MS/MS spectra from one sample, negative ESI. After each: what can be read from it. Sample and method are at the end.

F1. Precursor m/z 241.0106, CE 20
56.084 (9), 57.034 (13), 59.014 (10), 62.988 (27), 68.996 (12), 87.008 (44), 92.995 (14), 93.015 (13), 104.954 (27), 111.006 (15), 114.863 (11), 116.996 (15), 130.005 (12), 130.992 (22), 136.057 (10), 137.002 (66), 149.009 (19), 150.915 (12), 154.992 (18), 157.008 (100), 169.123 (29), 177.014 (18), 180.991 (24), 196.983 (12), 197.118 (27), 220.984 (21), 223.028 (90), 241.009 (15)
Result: Ion formula C6H4F7O2-; adduct and structure open. RT 11.6 min.

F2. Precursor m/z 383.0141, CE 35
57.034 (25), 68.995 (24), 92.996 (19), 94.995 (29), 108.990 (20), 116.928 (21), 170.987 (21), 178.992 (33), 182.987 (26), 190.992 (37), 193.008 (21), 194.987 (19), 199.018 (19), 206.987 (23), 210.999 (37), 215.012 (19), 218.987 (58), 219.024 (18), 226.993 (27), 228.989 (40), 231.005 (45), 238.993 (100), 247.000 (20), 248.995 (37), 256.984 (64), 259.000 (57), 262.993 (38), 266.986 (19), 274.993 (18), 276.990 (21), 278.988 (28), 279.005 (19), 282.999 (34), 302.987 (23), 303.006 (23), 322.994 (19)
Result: Unassigned. The spectrum may be mixed. RT 13.4 min.

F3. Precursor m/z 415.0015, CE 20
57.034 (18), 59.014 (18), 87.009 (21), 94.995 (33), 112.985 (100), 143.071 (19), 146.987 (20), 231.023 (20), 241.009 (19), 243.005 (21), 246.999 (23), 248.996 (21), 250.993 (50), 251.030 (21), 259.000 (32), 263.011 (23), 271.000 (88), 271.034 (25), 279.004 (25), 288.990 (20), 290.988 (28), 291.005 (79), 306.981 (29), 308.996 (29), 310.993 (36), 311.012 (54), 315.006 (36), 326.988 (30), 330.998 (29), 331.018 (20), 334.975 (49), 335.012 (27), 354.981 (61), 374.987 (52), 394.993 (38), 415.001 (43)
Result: Unknown. The spectrum may be mixed. RT 13.6 min.

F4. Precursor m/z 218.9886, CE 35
44.998 (14, CHO2-), 66.999 (9, C4F-), 68.996 (13, CF3-), 73.008 (8), 86.989 (16, C3FO2-), 92.995 (30, C3F3-), 94.993 (15), 95.030 (13), 99.925 (16), 104.995 (90, C4F3-), 111.005 (8), 112.985 (10, C2F3O2-), 115.000 (13, C5HF2O-), 118.028 (8), 132.990 (100, C5F3O-), 135.006 (10), 142.992 (38, C4F5-), 154.947 (9), 170.987 (45, C5F5O-), 171.006 (8), 175.168 (7), 177.866 (7), 178.992 (18), 198.982 (23, C6F5O2-), 218.989 (11, precursor)
Result: C6HF6O2-; most likely C6H2F6O2 as [M-H]-. No structure assigned. Estimated probability 0.86. RT 11.9 min.

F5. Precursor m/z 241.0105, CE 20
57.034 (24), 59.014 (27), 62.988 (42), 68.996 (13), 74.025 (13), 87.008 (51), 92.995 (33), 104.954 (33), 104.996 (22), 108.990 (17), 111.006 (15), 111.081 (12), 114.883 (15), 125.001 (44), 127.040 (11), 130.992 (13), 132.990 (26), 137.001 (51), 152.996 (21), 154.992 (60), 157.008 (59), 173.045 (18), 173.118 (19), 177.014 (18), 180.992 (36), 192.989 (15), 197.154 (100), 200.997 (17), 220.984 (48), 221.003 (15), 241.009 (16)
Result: Ion formula C6H4F7O2-; adduct and structure open. The spectrum may be mixed. RT 12.3 min.

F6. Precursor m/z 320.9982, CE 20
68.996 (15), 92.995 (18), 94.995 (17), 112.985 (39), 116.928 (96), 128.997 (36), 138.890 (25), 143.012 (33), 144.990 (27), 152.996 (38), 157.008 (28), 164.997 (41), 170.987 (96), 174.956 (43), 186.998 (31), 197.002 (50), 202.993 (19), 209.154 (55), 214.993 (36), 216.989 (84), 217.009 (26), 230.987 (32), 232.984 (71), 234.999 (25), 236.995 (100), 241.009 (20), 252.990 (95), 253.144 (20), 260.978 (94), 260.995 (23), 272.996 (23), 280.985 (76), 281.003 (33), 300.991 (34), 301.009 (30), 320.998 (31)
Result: Mass differences fit HF to 300.991. RT 12.9 min.

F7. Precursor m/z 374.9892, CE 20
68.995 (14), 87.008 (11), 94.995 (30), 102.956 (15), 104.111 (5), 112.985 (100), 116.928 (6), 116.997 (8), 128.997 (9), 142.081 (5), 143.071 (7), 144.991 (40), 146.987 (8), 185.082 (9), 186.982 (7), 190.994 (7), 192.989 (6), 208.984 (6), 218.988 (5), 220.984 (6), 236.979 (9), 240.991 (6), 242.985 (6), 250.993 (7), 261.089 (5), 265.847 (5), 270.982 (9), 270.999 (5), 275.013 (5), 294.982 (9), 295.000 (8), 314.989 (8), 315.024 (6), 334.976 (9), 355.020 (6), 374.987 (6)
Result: Unassigned. The spectrum may be mixed. RT 13.1 min.

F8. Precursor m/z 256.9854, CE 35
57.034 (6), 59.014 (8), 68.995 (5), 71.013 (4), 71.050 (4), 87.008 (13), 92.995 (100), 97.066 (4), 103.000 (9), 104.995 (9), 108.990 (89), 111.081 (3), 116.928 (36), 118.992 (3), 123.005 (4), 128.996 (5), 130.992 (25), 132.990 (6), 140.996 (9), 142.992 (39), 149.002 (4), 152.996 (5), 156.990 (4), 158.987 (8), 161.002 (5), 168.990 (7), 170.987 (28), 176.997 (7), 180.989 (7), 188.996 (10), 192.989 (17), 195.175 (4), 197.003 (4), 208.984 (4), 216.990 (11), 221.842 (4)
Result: Not annotated. RT 12.7 min.

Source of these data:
Source: Homo sapiens
MS platform: Thermo Orbitrap Fusion Lumos Tribrid
Preparation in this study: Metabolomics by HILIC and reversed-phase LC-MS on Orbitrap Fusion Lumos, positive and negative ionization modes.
Treatment: rapamycin (mTOR inhibitor)
Material: CAR-T cells
Health: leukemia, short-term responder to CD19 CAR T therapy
Method: reversed-phase negative mode
This injection: outcome: Short term responders
Dataset: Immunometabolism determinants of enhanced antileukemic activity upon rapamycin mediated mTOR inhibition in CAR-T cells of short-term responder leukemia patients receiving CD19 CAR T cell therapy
